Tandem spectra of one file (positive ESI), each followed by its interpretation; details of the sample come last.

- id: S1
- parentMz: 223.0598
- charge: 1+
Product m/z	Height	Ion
105.0337	46	C7H5O+ (loss of C4H6O4)
106.0421	76
107.0492	393	C7H7O+ (loss of C4H4O4)
117.0331	1000	C8H5O+ (loss of C3H6O4)
118.0402	362	C8H6O+•
119.0487	163	C8H7O+ (loss of C3H4O4)
121.0285	76	C7H5O2+ (loss of C4H6O3)
131.0464	35
134.0955	58
135.0421	149
145.0275	560	C9H5O2+ (loss of C2H6O3)
147.0445	30
163.0380	125	C9H7O3+ (loss of C2H4O2)
177.0527	59
Assignment: Ion C11H11O5+, likely [M+H]+ of C11H10O5; structure open. tR 2.5 min.

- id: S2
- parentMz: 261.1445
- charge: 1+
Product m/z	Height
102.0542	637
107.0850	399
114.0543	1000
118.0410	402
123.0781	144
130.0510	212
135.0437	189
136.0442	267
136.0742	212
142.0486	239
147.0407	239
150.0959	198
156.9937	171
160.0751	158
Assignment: Small ions: 142.0486 C6H8NO3+, 114.0543 C5H8NO2+, 107.0850 C8H11+, 102.0542 C4H8NO2+. Ranked ion formulas (unconfirmed): C11H21N2O5+ (59% of fragment height). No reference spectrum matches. tR 2.5 min.

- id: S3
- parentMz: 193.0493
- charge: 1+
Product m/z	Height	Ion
101.0376	704	C8H5+ (loss of C2H4O4)
102.0450	592	C8H6+•
103.0523	153
116.0590	179
117.0326	222	C8H5O+ (loss of C2H4O3)
118.0403	697	C8H6O+•
119.0485	843	C8H7O+ (loss of C2H2O3)
120.0745	150
122.0352	140	C7H6O2+•
131.0464	115
132.0813	164
133.0843	1000
134.0921	484
148.1116	362
Assignment: Ion C10H9O4+, likely [M+H]+ of C10H8O4; structure open. tR 2.5 min.

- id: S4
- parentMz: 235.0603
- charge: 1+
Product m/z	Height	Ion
101.0375	119	C8H5+ (loss of C4H6O5)
102.0449	48
103.0531	229	C8H7+ (loss of C4H4O5)
119.0485	144	C8H7O+ (loss of C4H4O4)
129.0329	331	C9H5O+ (loss of C3H6O4)
131.0483	1000	C9H7O+ (loss of C3H4O4)
147.0438	57	C9H7O2+ (loss of C3H4O3)
175.0386	378	C10H7O3+ (loss of C2H4O2)
Assignment: Ion C12H11O5+, likely [M+H]+ of C12H10O5; structure open. tR 2.5 min.

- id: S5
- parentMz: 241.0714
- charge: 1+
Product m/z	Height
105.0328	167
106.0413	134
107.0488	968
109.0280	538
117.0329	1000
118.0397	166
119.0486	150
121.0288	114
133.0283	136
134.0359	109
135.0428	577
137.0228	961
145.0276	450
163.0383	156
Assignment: Precursor loses C5H8O4 to 109.0280. Small ions: 118.0397 C6H4N3+, 109.0280 C6H5O2+, 107.0488 C7H7O+. Formula: undetermined. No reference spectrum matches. tR 2.5 min.

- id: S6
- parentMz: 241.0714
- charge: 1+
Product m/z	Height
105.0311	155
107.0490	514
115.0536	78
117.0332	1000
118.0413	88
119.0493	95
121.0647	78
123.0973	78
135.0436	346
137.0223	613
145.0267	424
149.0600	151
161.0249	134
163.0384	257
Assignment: Small ions: 121.0647 C8H9O+, 115.0536 C9H7+, 107.0490 C7H7O+. Formula: undetermined. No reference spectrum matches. tR 2.7 min.

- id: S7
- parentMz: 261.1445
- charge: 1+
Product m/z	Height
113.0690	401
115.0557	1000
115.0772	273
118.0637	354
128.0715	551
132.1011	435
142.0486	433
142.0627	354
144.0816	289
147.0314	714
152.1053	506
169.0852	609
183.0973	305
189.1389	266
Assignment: Precursor loses C6H6 to 183.0973, C5H7NO3 to 132.1011. Small ions: 169.0852 C9H13O3+, 142.0486 C6H8NO3+, 132.1011 C6H14NO2+. Formula: undetermined. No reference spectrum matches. tR 2.6 min.

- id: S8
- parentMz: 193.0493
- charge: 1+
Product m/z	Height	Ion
101.0379	740	C8H5+ (loss of C2H4O4)
102.0473	198
103.0534	206	C8H7+ (loss of C2H2O4)
105.0328	248	C7H5O+ (loss of C3H4O3)
117.0333	192	C8H5O+ (loss of C2H4O3)
118.0413	675	C8H6O+•
119.0489	1000	C8H7O+ (loss of C2H2O3)
123.0474	122
129.0319	104	C9H5O+ (loss of CH2O2 + H2O)
131.0706	218
132.0808	410
133.0834	940
135.0421	136
149.1143	177
Assignment: Tentatively the lipid FA 10:6;O2 (C10H8O4, [M+H]+). tR 2.4 min.

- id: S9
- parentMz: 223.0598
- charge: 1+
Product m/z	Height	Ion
103.0528	169	C8H7+ (loss of C3H4O5)
105.0314	153
105.0700	123	C8H9+ (loss of C3H2O5)
106.0397	220
107.0491	492	C7H7O+ (loss of C4H4O4)
115.0554	108
117.0331	1000	C8H5O+ (loss of C3H6O4)
118.0387	358
118.0750	94
119.0484	961	C8H7O+ (loss of C3H4O4)
135.0419	263
144.0207	193
145.0276	493	C9H5O2+ (loss of C2H6O3)
163.0353	170
Assignment: The ion is C11H11O5+. This scan alone may not settle the call. tR 2.6 min.
Candidates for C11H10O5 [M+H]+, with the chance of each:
  4-(3-hydroxy-4-methoxyphenyl)-2-oxobut-3-enoic acid, COc1ccc(C=CC(=O)C(=O)O)cc1O (0.16)
  not listed (0.84)

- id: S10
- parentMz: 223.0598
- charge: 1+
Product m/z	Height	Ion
104.0577	61
105.0444	81
105.0659	72
106.0394	76
107.0137	54
107.0491	435	C7H7O+ (loss of C4H4O4)
115.0532	56	C9H7+ (loss of C2H4O5)
117.0332	1000	C8H5O+ (loss of C3H6O4)
119.0482	160	C8H7O+ (loss of C3H4O4)
123.0104	53
129.0678	44
134.0314	46
135.0432	195	C8H7O2+ (loss of C3H4O3)
145.0276	285	C9H5O2+ (loss of C2H6O3)
Assignment: Ion C11H11O5+, likely [M+H]+ of C11H10O5; structure open. tR 2.5 min.

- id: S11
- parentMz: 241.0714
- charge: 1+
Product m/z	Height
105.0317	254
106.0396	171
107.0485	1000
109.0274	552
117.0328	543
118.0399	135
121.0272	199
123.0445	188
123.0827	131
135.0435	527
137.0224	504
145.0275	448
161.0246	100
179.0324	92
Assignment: Ranked ion formulas (unconfirmed): C12H9N4O2+ (69% of fragment height). Under C12H9N4O2+: assigned ions: 145.0275 C9H5O2+, 135.0435 C8H7O2+, 121.0272 C7H5O2+, 118.0399 C6H4N3+, 117.0328 C8H5O+, 109.0274 C6H5O2+, 106.0396 C5H4N3+. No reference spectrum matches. tR 2.6 min.

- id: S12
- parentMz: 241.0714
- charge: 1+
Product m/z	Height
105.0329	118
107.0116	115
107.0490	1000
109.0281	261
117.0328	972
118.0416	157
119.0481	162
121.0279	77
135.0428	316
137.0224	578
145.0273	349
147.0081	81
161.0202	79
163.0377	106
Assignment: Precursor loses C5H8O4 to 109.0281. Small ions: 109.0281 C6H5O2+, 107.0490 C7H7O+. Formula: undetermined. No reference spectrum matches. tR 2.5 min.

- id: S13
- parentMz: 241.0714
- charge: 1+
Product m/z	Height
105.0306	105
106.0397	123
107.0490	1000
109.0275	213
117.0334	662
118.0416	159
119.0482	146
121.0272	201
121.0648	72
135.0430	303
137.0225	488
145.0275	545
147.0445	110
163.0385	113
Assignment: Ranked ion formulas (unconfirmed): C12H9N4O2+ (70% of fragment height). Under C12H9N4O2+: main product ions: 145.0275 C9H5O2+, 135.0430 C8H7O2+, 121.0272 C7H5O2+, 119.0482 C8H7O+, 117.0334 C8H5O+, 109.0275 C6H5O2+, 106.0397 C5H4N3+. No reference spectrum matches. tR 2.6 min.

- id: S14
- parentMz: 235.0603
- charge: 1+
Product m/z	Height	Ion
101.0381	264	C8H5+ (loss of C4H6O5)
102.0451	139	C8H6+•
103.0536	255	C8H7+ (loss of C4H4O5)
105.0323	20
118.0412	21
119.0483	242	C8H7O+ (loss of C4H4O4)
129.0326	477	C9H5O+ (loss of C3H6O4)
131.0485	1000	C9H7O+ (loss of C3H4O4)
135.0446	21
147.0441	126	C9H7O2+ (loss of C3H4O3)
160.0868	21
175.0386	352	C10H7O3+ (loss of C2H4O2)
Assignment: Ion C12H11O5+, likely [M+H]+ of C12H10O5; structure open. tR 2.4 min.

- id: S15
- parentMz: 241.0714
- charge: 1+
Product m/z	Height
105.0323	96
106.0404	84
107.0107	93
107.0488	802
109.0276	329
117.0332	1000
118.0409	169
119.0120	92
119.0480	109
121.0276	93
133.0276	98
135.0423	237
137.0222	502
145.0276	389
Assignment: Small ions: 109.0276 C6H5O2+, 107.0488 C7H7O+. Formula: undetermined. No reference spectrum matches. tR 2.4 min.

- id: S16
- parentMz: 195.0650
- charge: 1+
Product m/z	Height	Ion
105.0340	106
106.0396	290
107.0495	1000	C7H7O+ (loss of C3H4O3)
108.0528	86
111.0449	67
115.0551	328
121.0347	51
133.0267	164
134.0358	346	C8H6O2+•
Assignment: Ion C10H11O4+, likely [M+H]+ of C10H10O4; structure open. tR 2.5 min.

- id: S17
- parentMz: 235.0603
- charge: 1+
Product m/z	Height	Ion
101.0377	227	C8H5+ (loss of C4H6O5)
102.0459	101	C8H6+•
103.0534	245	C8H7+ (loss of C4H4O5)
105.0315	30
119.0479	181	C8H7O+ (loss of C4H4O4)
129.0325	286	C9H5O+ (loss of C3H6O4)
131.0480	1000	C9H7O+ (loss of C3H4O4)
147.0440	82	C9H7O2+ (loss of C3H4O3)
175.0383	311	C10H7O3+ (loss of C2H4O2)
193.0483	30
Assignment: Ion C12H11O5+, likely [M+H]+ of C12H10O5; structure open. tR 2.5 min.

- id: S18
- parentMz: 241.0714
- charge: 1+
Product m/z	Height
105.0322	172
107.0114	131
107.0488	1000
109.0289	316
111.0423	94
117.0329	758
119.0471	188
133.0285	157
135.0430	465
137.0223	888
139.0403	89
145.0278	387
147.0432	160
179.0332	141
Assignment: Precursor loses C5H8O4 to 109.0289. Small ions: 107.0488 C7H7O+. Formula: undetermined. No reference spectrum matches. tR 2.6 min.

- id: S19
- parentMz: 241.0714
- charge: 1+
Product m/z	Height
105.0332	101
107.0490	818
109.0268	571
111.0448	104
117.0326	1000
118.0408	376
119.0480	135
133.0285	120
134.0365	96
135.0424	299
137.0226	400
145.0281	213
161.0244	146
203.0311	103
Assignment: Ranked ion formulas (unconfirmed): C12H9N4O2+ (62% of fragment height). The first would be C12H8N4O2 as [M+H]+. Under C12H9N4O2+: fragments: 145.0281 C9H5O2+, 133.0285 C8H5O2+, 119.0480 C8H7O+, 117.0326 C8H5O+, 105.0332 C7H5O+. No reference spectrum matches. tR 2.6 min.

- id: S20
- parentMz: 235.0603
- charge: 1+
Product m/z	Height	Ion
101.0377	270	C8H5+ (loss of C4H6O5)
102.0456	125	C8H6+•
103.0535	225	C8H7+ (loss of C4H4O5)
118.0380	20
119.0477	154	C8H7O+ (loss of C4H4O4)
121.0746	24
129.0325	360	C9H5O+ (loss of C3H6O4)
131.0486	1000	C9H7O+ (loss of C3H4O4)
147.0427	113	C9H7O2+ (loss of C3H4O3)
157.0275	58
175.0384	487	C10H7O3+ (loss of C2H4O2)
Assignment: Ion C12H11O5+, likely [M+H]+ of C12H10O5; structure open. tR 2.4 min.

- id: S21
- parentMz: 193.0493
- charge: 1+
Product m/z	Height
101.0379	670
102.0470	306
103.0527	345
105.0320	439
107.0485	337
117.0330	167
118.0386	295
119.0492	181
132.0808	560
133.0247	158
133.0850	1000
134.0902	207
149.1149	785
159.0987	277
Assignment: Best ion formula, uncertain: C10H9O4+. Some main peaks are unassigned, so the spectrum may be mixed. tR 2.4 min.

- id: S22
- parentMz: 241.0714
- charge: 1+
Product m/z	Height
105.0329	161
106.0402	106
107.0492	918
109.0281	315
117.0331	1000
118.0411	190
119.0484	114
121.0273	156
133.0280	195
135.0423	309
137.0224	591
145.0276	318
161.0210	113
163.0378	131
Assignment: Precursor loses C5H8O4 to 109.0281. Small ions: 109.0281 C6H5O2+, 107.0492 C7H7O+. Formula: undetermined. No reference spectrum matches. tR 2.5 min.

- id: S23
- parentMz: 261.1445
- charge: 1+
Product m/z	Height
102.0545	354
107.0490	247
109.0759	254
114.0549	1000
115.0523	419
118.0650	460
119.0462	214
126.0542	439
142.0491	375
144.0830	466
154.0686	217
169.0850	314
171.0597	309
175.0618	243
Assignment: Small ions: 142.0491 C6H8NO3+, 126.0542 C6H8NO2+, 114.0549 C5H8NO2+, 109.0759 C6H9N2+, 107.0490 C7H7O+, 102.0545 C4H8NO2+. Formula: undetermined. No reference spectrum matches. tR 2.6 min.

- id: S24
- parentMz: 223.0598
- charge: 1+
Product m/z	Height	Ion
105.0696	190	C8H9+ (loss of C3H2O5)
106.0392	214
107.0492	352	C7H7O+ (loss of C4H4O4)
109.0626	126
117.0329	1000	C8H5O+ (loss of C3H6O4)
118.0399	276	C8H6O+•
119.0488	344	C8H7O+ (loss of C3H4O4)
121.0614	130
128.0637	127
135.0431	298	C8H7O2+ (loss of C3H4O3)
145.0287	343
147.0454	194
163.0380	343	C9H7O3+ (loss of C2H4O2)
178.0599	85
Assignment: Ion C11H11O5+, likely [M+H]+ of C11H10O5; structure open. tR 2.4 min.

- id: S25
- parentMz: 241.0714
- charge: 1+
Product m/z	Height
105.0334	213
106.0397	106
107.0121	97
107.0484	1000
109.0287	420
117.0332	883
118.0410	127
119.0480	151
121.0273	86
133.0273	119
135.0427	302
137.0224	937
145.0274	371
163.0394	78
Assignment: Precursor loses C5H8O4 to 109.0287. Small ions: 107.0484 C7H7O+. Formula: undetermined. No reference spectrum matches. tR 2.4 min.

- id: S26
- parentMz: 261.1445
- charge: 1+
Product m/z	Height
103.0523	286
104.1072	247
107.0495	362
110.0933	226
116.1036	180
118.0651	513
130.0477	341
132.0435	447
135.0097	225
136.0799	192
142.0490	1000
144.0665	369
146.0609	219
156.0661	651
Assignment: Small ions: 142.0490 C6H8NO3+. Formula: undetermined. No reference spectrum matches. tR 2.6 min.

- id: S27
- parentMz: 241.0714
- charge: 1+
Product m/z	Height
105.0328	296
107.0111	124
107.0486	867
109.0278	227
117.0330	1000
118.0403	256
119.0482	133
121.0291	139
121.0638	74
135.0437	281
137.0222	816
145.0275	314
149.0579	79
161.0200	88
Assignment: Small ions: 121.0638 C8H9O+, 109.0278 C6H5O2+, 107.0486 C7H7O+. Formula: undetermined. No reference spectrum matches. tR 2.6 min.

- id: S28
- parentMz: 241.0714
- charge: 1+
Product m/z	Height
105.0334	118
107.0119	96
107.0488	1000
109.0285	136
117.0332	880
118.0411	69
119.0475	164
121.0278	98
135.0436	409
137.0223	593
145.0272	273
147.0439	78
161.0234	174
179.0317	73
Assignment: Precursor loses C5H8O4 to 109.0285. Small ions: 107.0488 C7H7O+. Formula: undetermined. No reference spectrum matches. tR 2.5 min.

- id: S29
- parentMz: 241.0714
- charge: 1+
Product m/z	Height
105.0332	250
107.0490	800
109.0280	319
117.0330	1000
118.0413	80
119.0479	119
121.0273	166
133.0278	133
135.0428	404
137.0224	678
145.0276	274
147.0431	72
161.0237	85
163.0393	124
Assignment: Precursor loses C5H8O4 to 109.0280. Small ions: 109.0280 C6H5O2+, 107.0490 C7H7O+. Formula: undetermined. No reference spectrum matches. tR 2.5 min.

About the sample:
Organism or sample type: Oldenlandia diffusa
MS platform: 6545 Q-TOF LC/MS
Preparation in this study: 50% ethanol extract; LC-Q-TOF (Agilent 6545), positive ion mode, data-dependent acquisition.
Extract: 50% ethanol
Material: herbal medicine (traditional Chinese medicine) extract
Title: TCM BHSSC 50% EtOH extract Positive ion data
Tags: TCM, 50% EtOH extract
